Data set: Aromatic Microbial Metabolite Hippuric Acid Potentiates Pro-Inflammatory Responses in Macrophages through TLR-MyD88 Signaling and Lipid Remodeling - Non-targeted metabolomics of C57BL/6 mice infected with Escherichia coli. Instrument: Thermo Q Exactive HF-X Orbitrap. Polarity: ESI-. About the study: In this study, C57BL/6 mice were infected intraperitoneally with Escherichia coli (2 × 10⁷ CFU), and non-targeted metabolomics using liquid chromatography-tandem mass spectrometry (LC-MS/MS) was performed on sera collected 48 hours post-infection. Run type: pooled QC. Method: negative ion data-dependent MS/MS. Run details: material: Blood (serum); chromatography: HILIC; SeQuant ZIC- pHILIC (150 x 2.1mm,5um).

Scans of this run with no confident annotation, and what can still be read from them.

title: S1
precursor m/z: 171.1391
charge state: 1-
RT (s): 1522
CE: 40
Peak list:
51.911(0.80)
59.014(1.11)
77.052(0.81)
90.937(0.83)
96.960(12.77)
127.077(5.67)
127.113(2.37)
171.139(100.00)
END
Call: Ion C10H19O2-, likely [M-H]- of C10H20O2; structure open.

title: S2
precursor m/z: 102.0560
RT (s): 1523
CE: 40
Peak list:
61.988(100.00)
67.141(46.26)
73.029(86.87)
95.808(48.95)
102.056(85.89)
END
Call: The ion is C4H8NO2-.

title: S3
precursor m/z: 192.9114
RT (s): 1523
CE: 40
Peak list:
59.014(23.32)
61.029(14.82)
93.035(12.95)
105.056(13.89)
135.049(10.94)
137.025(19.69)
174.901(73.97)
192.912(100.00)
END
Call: Precursor loses H2O to 174.901. The spectrum may be mixed.

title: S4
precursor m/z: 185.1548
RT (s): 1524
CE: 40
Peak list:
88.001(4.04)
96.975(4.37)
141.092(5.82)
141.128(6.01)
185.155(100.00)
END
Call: Ion C11H21O2-, likely [M-H]- of C11H22O2; structure open. Likely class: Fatty Acyls.
Peaks: m/z 141.092 C8H13O2- (loss of C3H8); m/z 141.128 C9H17O- (loss of C2H4O); m/z 185.155 C11H21O2- precursor

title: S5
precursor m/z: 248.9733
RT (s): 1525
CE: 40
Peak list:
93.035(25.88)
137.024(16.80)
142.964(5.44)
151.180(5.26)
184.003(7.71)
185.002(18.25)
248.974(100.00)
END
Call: Formula candidates: C9H7Cl2O4- 0.13. The spectrum may be mixed.

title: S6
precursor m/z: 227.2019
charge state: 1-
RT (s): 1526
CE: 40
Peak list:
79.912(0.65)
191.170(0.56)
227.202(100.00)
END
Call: The ion is C14H27O2-. This scan alone may not settle the call.

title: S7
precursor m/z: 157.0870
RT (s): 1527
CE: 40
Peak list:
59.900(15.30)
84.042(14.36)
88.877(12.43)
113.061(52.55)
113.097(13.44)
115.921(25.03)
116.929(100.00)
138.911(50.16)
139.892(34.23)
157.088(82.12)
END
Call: Ion C8H13O3-, likely [M-H]- of C8H14O3; structure open. The spectrum may be mixed.

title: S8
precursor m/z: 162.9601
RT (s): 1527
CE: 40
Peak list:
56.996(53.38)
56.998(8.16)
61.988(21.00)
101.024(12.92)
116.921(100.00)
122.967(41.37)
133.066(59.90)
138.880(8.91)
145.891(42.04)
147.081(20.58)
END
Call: No confident match or formula. The spectrum may be mixed.

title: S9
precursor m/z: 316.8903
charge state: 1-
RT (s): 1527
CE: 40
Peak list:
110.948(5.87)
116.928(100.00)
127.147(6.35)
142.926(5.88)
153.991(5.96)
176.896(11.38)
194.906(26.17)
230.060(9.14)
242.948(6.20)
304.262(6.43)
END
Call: Likely inorganic or metal-containing ion.

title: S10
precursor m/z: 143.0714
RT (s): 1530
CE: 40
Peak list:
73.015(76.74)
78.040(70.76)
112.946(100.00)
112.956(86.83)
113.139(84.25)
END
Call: Best ion formula, uncertain: C7H11O3-. The spectrum may be mixed.

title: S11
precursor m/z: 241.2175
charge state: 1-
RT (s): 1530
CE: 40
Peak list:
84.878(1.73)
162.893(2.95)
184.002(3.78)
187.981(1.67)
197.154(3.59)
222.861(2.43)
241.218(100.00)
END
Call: Ion C15H29O2-, likely [M-H]- of C15H30O2; structure open.

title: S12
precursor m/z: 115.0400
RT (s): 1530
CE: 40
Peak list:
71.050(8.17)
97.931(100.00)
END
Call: Ion C5H7O3-, likely [M-H]- of C5H8O3; structure open. The spectrum may be mixed.

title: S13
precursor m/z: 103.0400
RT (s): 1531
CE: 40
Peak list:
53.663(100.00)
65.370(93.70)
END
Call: Best ion formula, uncertain: C4H7O3-. This ion alone may not settle the call. Some main peaks are unassigned, so the spectrum may be mixed.

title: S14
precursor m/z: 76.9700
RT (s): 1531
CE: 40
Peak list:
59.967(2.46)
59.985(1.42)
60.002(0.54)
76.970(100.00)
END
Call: Likely inorganic or metal-containing ion. This scan alone may not settle the call.

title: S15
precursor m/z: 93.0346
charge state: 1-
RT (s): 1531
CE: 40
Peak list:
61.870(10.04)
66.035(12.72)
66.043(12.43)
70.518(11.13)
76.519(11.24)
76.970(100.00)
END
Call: Best ion formula, uncertain: C6H5O-. Some main peaks are unassigned, so the spectrum may be mixed.

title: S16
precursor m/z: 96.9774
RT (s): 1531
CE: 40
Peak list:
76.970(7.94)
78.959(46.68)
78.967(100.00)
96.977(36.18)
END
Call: Likely inorganic or metal-containing ion. The spectrum may be mixed.
